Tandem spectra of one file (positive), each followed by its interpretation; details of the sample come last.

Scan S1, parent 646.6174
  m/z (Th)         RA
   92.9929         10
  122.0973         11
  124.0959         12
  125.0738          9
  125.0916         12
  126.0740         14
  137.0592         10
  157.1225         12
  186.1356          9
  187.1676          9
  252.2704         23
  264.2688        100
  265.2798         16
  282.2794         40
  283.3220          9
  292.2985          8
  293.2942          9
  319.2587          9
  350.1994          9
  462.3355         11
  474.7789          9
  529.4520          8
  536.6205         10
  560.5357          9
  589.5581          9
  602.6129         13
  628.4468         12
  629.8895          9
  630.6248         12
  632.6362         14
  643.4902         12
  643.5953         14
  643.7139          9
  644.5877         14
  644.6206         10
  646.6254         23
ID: Tentative composition C42H80NO3+. This scan alone may not settle the call. Observed at 11.8 min.

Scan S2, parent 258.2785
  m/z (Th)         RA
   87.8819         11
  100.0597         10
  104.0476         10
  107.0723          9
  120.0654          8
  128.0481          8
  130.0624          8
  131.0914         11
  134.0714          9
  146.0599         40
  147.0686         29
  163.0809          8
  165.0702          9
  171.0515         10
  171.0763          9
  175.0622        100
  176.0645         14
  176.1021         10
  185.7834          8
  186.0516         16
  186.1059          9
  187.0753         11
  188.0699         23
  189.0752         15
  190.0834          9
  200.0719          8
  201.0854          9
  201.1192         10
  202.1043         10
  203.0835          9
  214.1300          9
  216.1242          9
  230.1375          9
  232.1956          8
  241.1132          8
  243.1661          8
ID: Not annotated. Observed at 12.3 min.

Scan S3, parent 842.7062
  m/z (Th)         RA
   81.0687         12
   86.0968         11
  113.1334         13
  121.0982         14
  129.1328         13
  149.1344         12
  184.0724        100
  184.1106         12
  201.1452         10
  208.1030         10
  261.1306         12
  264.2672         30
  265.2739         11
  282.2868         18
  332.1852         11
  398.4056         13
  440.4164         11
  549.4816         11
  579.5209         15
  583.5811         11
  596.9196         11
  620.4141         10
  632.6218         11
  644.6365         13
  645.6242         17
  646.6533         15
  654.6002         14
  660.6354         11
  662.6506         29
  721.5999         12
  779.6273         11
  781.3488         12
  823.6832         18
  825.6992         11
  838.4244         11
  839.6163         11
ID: Small ions: 113.1334 C8H17+, 86.0968 C5H12N+. Observed at 12.2 min.

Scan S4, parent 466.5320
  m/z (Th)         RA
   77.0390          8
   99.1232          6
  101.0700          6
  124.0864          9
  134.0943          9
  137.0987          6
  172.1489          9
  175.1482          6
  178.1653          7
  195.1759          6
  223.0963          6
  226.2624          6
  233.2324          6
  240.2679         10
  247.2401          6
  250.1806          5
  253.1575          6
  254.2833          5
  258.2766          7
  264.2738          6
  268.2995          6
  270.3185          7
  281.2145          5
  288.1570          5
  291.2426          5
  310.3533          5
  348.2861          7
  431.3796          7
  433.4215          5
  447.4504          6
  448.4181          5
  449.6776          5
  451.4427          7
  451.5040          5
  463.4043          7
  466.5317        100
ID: Tentative composition C32H68N+. This scan alone may not settle the call. Observed at 12.6 min.

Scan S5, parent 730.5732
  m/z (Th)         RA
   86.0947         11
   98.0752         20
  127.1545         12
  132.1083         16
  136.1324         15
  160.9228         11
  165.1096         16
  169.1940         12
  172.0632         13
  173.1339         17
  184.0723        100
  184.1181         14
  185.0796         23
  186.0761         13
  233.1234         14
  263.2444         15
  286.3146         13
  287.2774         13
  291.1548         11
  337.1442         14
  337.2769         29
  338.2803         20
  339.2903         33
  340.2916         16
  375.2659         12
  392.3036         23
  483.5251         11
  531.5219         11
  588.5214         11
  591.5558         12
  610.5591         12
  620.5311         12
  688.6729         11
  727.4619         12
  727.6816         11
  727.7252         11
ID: Tentative composition C41H81NO7P+. Observed at 12.3 min.

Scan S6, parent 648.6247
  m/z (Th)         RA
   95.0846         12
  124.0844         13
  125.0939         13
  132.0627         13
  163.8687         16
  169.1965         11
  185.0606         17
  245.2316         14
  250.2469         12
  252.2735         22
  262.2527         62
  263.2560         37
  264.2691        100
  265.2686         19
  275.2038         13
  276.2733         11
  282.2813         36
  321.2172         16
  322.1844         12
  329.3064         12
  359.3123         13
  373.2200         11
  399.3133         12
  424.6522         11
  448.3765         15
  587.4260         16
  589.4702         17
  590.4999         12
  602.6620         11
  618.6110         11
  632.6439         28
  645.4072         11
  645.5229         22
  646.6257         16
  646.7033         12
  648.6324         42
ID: Composition C42H82NO3+; not identified further. This scan alone may not settle the call. Much of the strong signal is not assigned to this ion. Observed at 10.6 min.

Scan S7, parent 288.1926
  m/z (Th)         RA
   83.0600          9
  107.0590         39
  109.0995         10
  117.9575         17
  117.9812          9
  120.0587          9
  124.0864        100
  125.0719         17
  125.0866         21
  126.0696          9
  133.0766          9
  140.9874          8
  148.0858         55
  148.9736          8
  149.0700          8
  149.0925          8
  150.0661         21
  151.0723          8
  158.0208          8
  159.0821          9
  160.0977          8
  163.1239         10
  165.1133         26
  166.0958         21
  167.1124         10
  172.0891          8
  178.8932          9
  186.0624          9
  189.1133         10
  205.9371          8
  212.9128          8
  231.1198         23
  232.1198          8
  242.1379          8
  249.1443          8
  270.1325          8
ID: Tentative composition C14H22N7+. Another ion of the same compound would help confirm this. Observed at 13.3 min.
Peaks: 189.1133: C10H13N4+; 166.0958: C6H10N6+•; 165.1133: C8H13N4+; 148.0858: C8H10N3+; 133.0766: C8H9N2+; 124.0864: C6H10N3+; 83.0600: C4H7N2+

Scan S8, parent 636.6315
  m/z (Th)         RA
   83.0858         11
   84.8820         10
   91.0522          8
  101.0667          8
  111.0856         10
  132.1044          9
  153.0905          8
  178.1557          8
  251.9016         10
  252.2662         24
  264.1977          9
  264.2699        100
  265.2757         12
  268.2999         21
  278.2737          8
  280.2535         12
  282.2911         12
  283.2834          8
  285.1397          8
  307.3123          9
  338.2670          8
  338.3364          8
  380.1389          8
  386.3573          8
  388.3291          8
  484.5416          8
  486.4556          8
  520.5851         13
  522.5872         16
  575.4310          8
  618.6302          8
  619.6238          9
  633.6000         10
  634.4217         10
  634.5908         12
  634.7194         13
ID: Probably Cer 41:1;O2, C41H81NO3, as [M+H]+. Observed at 11.3 min.
Peaks: 268.2999: C18H38N+; 264.2699: C18H34N+; 153.0905: C9H13O2+; 83.0858: C6H11+

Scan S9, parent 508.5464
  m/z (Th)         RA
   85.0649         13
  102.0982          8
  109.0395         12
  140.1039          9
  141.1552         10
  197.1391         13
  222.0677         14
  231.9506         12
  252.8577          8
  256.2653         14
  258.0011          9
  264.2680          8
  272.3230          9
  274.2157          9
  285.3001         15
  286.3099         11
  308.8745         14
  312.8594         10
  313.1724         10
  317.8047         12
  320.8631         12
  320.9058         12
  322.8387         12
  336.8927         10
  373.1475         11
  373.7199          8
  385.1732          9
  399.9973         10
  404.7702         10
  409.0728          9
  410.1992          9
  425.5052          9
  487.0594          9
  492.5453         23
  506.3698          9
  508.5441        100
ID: Tentative composition C34H70NO+. This scan alone may not settle the call. Much of the strong signal is not assigned to this ion. Observed at 13.3 min.

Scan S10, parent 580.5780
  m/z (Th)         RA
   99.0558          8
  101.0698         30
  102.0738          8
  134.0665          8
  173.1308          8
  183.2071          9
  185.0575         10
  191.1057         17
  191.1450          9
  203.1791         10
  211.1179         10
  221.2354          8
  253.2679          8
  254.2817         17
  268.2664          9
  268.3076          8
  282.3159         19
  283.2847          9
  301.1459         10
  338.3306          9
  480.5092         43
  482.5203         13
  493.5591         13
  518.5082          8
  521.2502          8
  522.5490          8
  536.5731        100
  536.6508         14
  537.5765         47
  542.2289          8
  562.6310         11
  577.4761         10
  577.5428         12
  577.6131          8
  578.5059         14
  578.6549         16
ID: Small ions: 101.0698 C4H9N2O+, 99.0558 C4H7N2O+. Observed at 12.7 min.

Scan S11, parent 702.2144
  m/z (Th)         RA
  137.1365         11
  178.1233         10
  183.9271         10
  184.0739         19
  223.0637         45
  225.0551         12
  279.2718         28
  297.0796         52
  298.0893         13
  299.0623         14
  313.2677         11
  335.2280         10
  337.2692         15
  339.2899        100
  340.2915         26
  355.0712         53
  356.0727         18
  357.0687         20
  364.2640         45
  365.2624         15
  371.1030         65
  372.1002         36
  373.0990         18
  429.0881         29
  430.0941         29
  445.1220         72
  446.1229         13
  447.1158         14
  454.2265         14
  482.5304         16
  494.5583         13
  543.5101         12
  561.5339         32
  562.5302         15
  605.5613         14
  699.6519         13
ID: Likely siloxane background ion. This scan alone may not settle the call. Observed at 10.3 min.

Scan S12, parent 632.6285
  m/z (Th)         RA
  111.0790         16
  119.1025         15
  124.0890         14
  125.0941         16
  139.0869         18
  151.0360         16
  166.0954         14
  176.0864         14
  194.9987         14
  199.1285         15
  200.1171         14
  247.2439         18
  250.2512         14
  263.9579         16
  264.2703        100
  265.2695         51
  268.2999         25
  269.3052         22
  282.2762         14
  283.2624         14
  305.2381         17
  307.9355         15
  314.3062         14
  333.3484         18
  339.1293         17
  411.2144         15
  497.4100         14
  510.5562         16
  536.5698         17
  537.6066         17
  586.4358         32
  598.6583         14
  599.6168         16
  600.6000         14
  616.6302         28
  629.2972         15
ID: Losses from the precursor: CH4O to 600.6000. Small ions: 139.0869 C7H11N2O+. Observed at 12.3 min.

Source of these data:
Study organism: Pseudomonas aeruginosa group
Acquired on: maXis
Setting: pH 5
Material: sputum culture in artificial CF medium
Title: WinCF pH Experiments
Tags: cystic fibrosis
Repository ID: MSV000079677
